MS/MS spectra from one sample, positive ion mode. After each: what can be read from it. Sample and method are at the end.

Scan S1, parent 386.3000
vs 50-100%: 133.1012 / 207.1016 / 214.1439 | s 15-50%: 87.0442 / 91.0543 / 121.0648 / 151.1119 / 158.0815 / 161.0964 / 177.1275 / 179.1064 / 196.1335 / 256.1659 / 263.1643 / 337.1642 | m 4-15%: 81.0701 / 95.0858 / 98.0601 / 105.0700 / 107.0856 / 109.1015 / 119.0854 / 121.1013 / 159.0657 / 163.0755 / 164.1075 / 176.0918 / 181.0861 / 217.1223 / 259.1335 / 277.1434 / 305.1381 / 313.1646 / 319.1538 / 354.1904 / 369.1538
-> Low-mass fragments fit 164.1075 C10H14NO+, 159.0657 C7H11O4+, 158.0815 C7H12NO3+, 151.1119 C10H15O+, 133.1012 C10H13+, 121.1013 C9H13+, 121.0648 C8H9O+, 119.0854 C9H11+, 109.1015 C8H13+, 107.0856 C8H11+, 105.0700 C8H9+, 98.0601 C5H8NO+, 95.0858 C7H11+, 91.0543 C7H7+, 87.0442 C4H7O2+, 81.0701 C6H9+. No formula scored well. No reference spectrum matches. Observed at 535 s.

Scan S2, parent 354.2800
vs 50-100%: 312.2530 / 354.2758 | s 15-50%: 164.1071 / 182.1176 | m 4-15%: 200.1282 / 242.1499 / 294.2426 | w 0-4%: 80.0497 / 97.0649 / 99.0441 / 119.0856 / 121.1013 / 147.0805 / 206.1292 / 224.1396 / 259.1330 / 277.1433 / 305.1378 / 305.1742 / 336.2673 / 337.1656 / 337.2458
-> Low-mass fragments fit 164.1071 C10H14NO+, 80.0497 C5H6N+. No formula scored well. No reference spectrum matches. Observed at 543 s.

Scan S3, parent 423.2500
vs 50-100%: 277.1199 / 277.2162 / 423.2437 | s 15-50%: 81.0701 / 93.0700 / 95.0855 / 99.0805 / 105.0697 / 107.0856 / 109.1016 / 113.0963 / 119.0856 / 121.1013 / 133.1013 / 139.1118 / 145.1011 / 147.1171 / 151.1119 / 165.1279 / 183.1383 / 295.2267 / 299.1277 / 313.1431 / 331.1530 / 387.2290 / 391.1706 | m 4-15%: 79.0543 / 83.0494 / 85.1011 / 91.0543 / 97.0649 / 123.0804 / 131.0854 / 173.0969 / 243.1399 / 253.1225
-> Losses from the precursor: 2 H2O to 387.2290. Low-mass fragments fit 165.1279 C11H17O+, 151.1119 C10H15O+, 147.1171 C11H15+, 145.1011 C11H13+, 139.1118 C9H15O+, 133.1013 C10H13+, 131.0854 C10H11+, 123.0804 C8H11O+, 121.1013 C9H13+, 119.0856 C9H11+, 113.0963 C7H13O+, 109.1016 C8H13+, 107.0856 C8H11+, 105.0697 C8H9+, 99.0805 C6H11O+, 97.0649 C6H9O+, 95.0855 C7H11+, 93.0700 C7H9+, 91.0543 C7H7+, 85.1011 C6H13+, 83.0494 C5H7O+, 81.0701 C6H9+, 79.0543 C6H7+. Ranked ion formulas (unconfirmed): C20H40O7P+ 0.11. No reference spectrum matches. Observed at 558 s.

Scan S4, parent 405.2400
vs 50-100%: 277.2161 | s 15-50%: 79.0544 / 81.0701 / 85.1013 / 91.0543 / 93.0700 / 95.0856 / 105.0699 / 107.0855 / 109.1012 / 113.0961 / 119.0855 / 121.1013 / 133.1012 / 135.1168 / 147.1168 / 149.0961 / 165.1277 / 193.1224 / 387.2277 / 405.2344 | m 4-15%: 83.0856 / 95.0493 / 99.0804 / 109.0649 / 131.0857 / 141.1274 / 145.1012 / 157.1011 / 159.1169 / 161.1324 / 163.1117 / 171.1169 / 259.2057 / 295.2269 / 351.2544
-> Ranked ion formulas (unconfirmed): C20H38O6P+ 0.74; C22H33N2O5+ 0.17. The first would be C20H37O6P as [M+H]+. Assuming C20H38O6P+: fragments: 295.2269 C18H31O3+, 277.2161 C18H29O2+, 259.2057 C18H27O+, 193.1224 C12H17O2+, 171.1169 C13H15+, 165.1277 C11H17O+, 163.1117 C11H15O+, 161.1324 C12H17+, 159.1169 C12H15+, 157.1011 C12H13+, 149.0961 C10H13O+, 147.1168 C11H15+, 145.1012 C11H13+, 141.1274 C9H17O+, 135.1168 C10H15+, 133.1012 C10H13+, 131.0857 C10H11+, 121.1013 C9H13+, 119.0855 C9H11+, 113.0961 C7H13O+, 109.1012 C8H13+, 109.0649 C7H9O+, 107.0855 C8H11+, 105.0699 C8H9+, 99.0804 C6H11O+, 95.0856 C7H11+, 95.0493 C6H7O+, 93.0700 C7H9+, 91.0543 C7H7+, 85.1013 C6H13+, 83.0856 C6H11+, 81.0701 C6H9+, 79.0544 C6H7+. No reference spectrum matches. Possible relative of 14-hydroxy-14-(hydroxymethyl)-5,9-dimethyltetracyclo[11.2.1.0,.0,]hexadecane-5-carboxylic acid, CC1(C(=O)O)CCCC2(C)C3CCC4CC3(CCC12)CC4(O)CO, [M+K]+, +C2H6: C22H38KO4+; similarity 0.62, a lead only. Observed at 583 s.

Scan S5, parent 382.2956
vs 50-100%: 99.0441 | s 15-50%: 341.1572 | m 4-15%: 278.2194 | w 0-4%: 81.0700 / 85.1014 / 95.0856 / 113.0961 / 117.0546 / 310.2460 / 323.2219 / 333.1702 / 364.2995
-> Tentative composition C22H40NO4+. Observed at 584 s.
Assigned peaks: m/z 99.0441 C5H7O2+

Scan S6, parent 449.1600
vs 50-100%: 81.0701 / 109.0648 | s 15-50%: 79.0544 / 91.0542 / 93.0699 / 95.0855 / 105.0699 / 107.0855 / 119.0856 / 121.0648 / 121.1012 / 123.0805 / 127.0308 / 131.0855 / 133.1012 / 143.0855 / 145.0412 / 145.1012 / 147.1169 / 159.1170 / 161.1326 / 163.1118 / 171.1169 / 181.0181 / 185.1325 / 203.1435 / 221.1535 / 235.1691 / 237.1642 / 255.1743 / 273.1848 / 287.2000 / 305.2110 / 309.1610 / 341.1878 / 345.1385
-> Low-mass fragments fit 171.1169 C13H15+, 163.1118 C11H15O+, 161.1326 C12H17+, 159.1170 C12H15+, 147.1169 C11H15+, 145.1012 C11H13+, 143.0855 C11H11+, 133.1012 C10H13+, 131.0855 C10H11+, 123.0805 C8H11O+, 121.1012 C9H13+, 121.0648 C8H9O+, 119.0856 C9H11+, 109.0648 C7H9O+, 107.0855 C8H11+, 105.0699 C8H9+, 95.0855 C7H11+, 93.0699 C7H9+, 91.0542 C7H7+, 81.0701 C6H9+, 79.0544 C6H7+. No formula scored well. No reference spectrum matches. Observed at 589 s.

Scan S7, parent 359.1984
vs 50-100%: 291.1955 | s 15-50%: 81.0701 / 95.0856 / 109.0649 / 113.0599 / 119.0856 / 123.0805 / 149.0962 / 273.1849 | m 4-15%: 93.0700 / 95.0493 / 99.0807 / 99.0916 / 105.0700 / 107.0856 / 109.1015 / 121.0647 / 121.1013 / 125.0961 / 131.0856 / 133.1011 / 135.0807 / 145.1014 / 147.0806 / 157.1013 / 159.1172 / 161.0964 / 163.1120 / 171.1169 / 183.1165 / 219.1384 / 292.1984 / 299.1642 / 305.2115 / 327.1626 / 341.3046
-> Tentative composition C20H32KO3+. Observed at 593 s.
Assigned peaks: m/z 81.0701 C6H9+; m/z 93.0700 C7H9+; m/z 95.0493 C6H7O+; m/z 95.0856 C7H11+; m/z 99.0807 C6H11O+; m/z 105.0700 C8H9+; m/z 107.0856 C8H11+; m/z 109.0649 C7H9O+; m/z 109.1015 C8H13+; m/z 113.0599 C6H9O2+; m/z 119.0856 C9H11+; m/z 121.0647 C8H9O+; m/z 121.1013 C9H13+; m/z 123.0805 C8H11O+; m/z 125.0961 C8H13O+; m/z 131.0856 C10H11+; m/z 133.1011 C10H13+; m/z 135.0807 C9H11O+; m/z 145.1014 C11H13+; m/z 147.0806 C10H11O+; m/z 149.0962 C10H13O+; m/z 157.1013 C12H13+; m/z 159.1172 C12H15+; m/z 161.0964 C11H13O+; m/z 163.1120 C11H15O+; m/z 171.1169 C13H15+; m/z 183.1165 C14H15+; m/z 219.1384 C14H19O2+; m/z 273.1849 C18H25O2+ (loss of C2H7KO); m/z 291.1955 C18H27O3+ (loss of C2H5K); m/z 305.2115 C19H29O3+ (loss of CH3K)

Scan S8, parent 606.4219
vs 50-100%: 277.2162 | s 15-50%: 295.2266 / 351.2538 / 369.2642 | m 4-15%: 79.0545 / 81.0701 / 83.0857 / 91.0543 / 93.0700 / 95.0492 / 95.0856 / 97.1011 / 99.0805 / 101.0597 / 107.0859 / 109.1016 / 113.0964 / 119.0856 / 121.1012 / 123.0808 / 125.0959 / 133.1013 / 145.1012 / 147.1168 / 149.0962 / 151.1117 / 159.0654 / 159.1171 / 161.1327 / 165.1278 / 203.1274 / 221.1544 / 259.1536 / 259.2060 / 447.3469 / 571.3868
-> Ranked ion formulas (unconfirmed): C31H60NO10+ 0.70. Assuming C31H60NO10+: peaks explained: 447.3469 C28H47O4+, 369.2642 C21H37O5+, 295.2266 C18H31O3+, 277.2162 C18H29O2+, 259.2060 C18H27O+, 259.1536 C13H23O5+, 221.1544 C14H21O2+, 203.1274 C10H19O4+, 165.1278 C11H17O+, 161.1327 C12H17+, 159.1171 C12H15+, 159.0654 C7H11O4+, 151.1117 C10H15O+, 149.0962 C10H13O+, 147.1168 C11H15+, 145.1012 C11H13+, 133.1013 C10H13+, 125.0959 C8H13O+, 123.0808 C8H11O+, 121.1012 C9H13+, 119.0856 C9H11+, 113.0964 C7H13O+, 109.1016 C8H13+, 107.0859 C8H11+, 101.0597 C5H9O2+, 99.0805 C6H11O+, 97.1011 C7H13+, 95.0856 C7H11+, 95.0492 C6H7O+, 93.0700 C7H9+, 91.0543 C7H7+, 83.0857 C6H11+, 81.0701 C6H9+, 79.0545 C6H7+. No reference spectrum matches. Observed at 617 s.

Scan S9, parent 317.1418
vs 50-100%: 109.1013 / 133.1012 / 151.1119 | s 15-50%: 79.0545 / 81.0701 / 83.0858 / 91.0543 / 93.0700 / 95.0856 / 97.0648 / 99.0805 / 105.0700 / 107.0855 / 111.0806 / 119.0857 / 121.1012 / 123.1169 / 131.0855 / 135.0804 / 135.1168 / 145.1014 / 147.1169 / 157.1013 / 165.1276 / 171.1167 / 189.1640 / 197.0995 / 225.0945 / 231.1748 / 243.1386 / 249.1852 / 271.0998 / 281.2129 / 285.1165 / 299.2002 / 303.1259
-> Losses from the precursor: CH4O to 285.1165, C2H6O to 271.0998. Ranked ion formulas (unconfirmed): C15H25O5S+ 0.51; C18H22ClN2O+ 0.25; C17H22N2O2P+ 0.24. Assuming C15H25O5S+: peaks explained: 303.1259 C14H23O5S+, 285.1165 C14H21O4S+, 271.0998 C13H19O4S+, 225.0945 C12H17O2S+, 197.0995 C11H17OS+, 189.1640 C14H21+, 171.1167 C13H15+, 165.1276 C11H17O+, 157.1013 C12H13+, 151.1119 C10H15O+, 147.1169 C11H15+, 145.1014 C11H13+, 135.1168 C10H15+, 135.0804 C9H11O+, 133.1012 C10H13+, 131.0855 C10H11+, 123.1169 C9H15+, 121.1012 C9H13+, 119.0857 C9H11+, 111.0806 C7H11O+, 109.1013 C8H13+, 107.0855 C8H11+, 105.0700 C8H9+, 99.0805 C6H11O+, 97.0648 C6H9O+, 95.0856 C7H11+, 93.0700 C7H9+, 91.0543 C7H7+, 83.0858 C6H11+, 81.0701 C6H9+, 79.0545 C6H7+. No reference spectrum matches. Observed at 620 s.

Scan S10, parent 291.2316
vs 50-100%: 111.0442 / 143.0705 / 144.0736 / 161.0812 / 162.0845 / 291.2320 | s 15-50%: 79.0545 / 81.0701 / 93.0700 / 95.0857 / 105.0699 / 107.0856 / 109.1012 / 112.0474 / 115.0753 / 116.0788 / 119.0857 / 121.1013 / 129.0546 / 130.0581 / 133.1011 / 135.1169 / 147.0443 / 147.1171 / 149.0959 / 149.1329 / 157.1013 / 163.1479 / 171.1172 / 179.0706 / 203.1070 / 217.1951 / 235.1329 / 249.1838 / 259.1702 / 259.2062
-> Tentative composition C19H31O2+. Observed at 644 s.
Structure candidates for C19H30O2 [M+H]+, most likely first: androst-5-en-3beta,17beta-diol, CC12CCC(O)CC1=CCC1C2CCC2(C)C(O)CCC12 (9%); not listed (91%)
Assigned peaks: m/z 79.0545 C6H7+; m/z 81.0701 C6H9+; m/z 93.0700 C7H9+; m/z 95.0857 C7H11+; m/z 105.0699 C8H9+; m/z 107.0856 C8H11+; m/z 109.1012 C8H13+; m/z 111.0442 C6H7O2+; m/z 115.0753 C6H11O2+; m/z 119.0857 C9H11+; m/z 121.1013 C9H13+; m/z 133.1011 C10H13+; m/z 135.1169 C10H15+; m/z 147.1171 C11H15+; m/z 149.0959 C10H13O+; m/z 149.1329 C11H17+; m/z 157.1013 C12H13+; m/z 163.1479 C12H19+; m/z 217.1951 C16H25+ (loss of C3H6O2); m/z 259.2062 C18H27O+ (loss of CH4O); m/z 291.2320 C19H31O2+ precursor

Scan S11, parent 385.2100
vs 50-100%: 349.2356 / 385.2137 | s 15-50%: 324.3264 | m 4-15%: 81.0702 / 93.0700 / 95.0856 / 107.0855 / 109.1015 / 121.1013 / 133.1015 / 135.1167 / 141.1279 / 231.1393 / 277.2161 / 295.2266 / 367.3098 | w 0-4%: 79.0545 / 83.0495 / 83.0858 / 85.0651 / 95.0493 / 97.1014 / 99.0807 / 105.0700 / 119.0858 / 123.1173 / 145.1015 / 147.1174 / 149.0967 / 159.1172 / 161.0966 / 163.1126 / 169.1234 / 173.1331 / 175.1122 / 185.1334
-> Low-mass fragments fit 135.1167 C10H15+, 109.1015 C8H13+, 107.0855 C8H11+, 95.0856 C7H11+, 93.0700 C7H9+, 81.0702 C6H9+. No formula scored well. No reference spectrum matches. Observed at 645 s.

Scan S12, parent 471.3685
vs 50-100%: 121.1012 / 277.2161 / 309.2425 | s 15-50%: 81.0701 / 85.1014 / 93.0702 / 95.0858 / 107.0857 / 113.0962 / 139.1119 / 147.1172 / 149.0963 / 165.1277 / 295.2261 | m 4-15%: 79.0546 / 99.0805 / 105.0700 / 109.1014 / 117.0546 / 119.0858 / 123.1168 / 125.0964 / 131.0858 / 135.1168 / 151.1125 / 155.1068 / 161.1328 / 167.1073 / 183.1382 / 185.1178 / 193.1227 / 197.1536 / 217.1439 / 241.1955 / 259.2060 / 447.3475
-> Ranked ion formulas (unconfirmed): C27H51O6+ 0.81. The first would be C27H50O6 as [M+H]+. Assuming C27H51O6+: peaks explained: 309.2425 C19H33O3+, 295.2261 C18H31O3+, 259.2060 C18H27O+, 241.1955 C18H25+, 217.1439 C11H21O4+, 197.1536 C12H21O2+, 193.1227 C12H17O2+, 185.1178 C10H17O3+, 183.1382 C11H19O2+, 167.1073 C10H15O2+, 165.1277 C11H17O+, 161.1328 C12H17+, 155.1068 C9H15O2+, 151.1125 C10H15O+, 149.0963 C10H13O+, 147.1172 C11H15+, 139.1119 C9H15O+, 135.1168 C10H15+, 131.0858 C10H11+, 125.0964 C8H13O+, 123.1168 C9H15+, 121.1012 C9H13+, 119.0858 C9H11+, 117.0546 C5H9O3+, 113.0962 C7H13O+, 109.1014 C8H13+, 107.0857 C8H11+, 105.0700 C8H9+, 99.0805 C6H11O+, 95.0858 C7H11+, 93.0702 C7H9+, 85.1014 C6H13+, 81.0701 C6H9+, 79.0546 C6H7+. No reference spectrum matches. Observed at 675 s.

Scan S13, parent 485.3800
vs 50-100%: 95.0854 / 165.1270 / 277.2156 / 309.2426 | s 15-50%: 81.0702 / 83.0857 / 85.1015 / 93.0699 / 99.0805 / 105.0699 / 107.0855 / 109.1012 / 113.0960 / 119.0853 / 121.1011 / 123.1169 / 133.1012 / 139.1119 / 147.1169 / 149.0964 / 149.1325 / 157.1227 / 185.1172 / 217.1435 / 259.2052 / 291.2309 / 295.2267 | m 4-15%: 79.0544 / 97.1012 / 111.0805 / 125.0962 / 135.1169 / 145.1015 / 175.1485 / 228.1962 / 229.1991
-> Low-mass fragments fit 165.1270 C11H17O+, 157.1227 C9H17O2+, 149.1325 C11H17+, 149.0964 C10H13O+, 147.1169 C11H15+, 145.1015 C11H13+, 139.1119 C9H15O+, 135.1169 C10H15+, 133.1012 C10H13+, 125.0962 C8H13O+, 123.1169 C9H15+, 121.1011 C9H13+, 119.0853 C9H11+, 113.0960 C7H13O+, 111.0805 C7H11O+, 109.1012 C8H13+, 107.0855 C8H11+, 105.0699 C8H9+, 99.0805 C6H11O+, 97.1012 C7H13+, 95.0854 C7H11+, 93.0699 C7H9+, 85.1015 C6H13+, 83.0857 C6H11+, 81.0702 C6H9+, 79.0544 C6H7+. No formula scored well. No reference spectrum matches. Observed at 689 s.

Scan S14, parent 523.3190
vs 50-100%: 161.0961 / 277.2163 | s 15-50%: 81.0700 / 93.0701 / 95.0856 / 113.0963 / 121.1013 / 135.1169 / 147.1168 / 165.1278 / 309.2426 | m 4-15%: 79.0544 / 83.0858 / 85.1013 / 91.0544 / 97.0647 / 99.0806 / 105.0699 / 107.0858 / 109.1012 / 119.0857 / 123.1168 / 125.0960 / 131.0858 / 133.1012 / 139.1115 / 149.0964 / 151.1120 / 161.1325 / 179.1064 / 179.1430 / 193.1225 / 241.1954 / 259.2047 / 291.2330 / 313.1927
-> Ranked ion formulas (unconfirmed): C29H48O6P+ 0.66. The first would be C29H47O6P as [M+H]+. Assuming C29H48O6P+: main product ions: 313.1927 C17H30O3P+, 309.2426 C19H33O3+, 291.2330 C19H31O2+, 277.2163 C18H29O2+, 241.1954 C18H25+, 193.1225 C12H17O2+, 179.1430 C12H19O+, 179.1064 C11H15O2+, 165.1278 C11H17O+, 161.1325 C12H17+, 161.0961 C11H13O+, 151.1120 C10H15O+, 149.0964 C10H13O+, 147.1168 C11H15+, 139.1115 C9H15O+, 135.1169 C10H15+, 133.1012 C10H13+, 131.0858 C10H11+, 125.0960 C8H13O+, 123.1168 C9H15+, 121.1013 C9H13+, 119.0857 C9H11+, 113.0963 C7H13O+, 109.1012 C8H13+, 107.0858 C8H11+, 105.0699 C8H9+, 99.0806 C6H11O+, 97.0647 C6H9O+, 95.0856 C7H11+, 93.0701 C7H9+, 91.0544 C7H7+, 85.1013 C6H13+, 83.0858 C6H11+, 81.0700 C6H9+, 79.0544 C6H7+. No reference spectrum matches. Observed at 708 s.

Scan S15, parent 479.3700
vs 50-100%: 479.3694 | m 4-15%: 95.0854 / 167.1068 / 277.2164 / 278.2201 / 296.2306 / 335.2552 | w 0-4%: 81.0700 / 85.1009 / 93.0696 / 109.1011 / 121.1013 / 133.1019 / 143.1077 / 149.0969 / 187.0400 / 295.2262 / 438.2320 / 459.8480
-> Likely formula C27H52O5 ([M+Na]+, ion C27H52NaO5+). This ion alone may not settle the call. Observed at 712 s.
Assigned peaks: m/z 81.0700 C6H9+; m/z 85.1009 C6H13+; m/z 93.0696 C7H9+; m/z 95.0854 C7H11+; m/z 109.1011 C8H13+; m/z 121.1013 C9H13+; m/z 133.1019 C10H13+; m/z 143.1077 C8H15O2+; m/z 149.0969 C10H13O+; m/z 167.1068 C10H15O2+; m/z 295.2262 C18H31O3+; m/z 335.2552 C19H36NaO3+; m/z 479.3694 C27H52NaO5+ precursor

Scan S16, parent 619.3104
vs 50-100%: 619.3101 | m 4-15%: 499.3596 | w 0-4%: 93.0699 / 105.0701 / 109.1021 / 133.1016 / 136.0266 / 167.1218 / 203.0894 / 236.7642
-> Low-mass fragments fit 133.1016 C10H13+, 105.0701 C8H9+, 93.0699 C7H9+. No formula scored well. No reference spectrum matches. Observed at 718 s.

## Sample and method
Source given for the study: environmental samples
Acquired on: Q Exactive
Sample: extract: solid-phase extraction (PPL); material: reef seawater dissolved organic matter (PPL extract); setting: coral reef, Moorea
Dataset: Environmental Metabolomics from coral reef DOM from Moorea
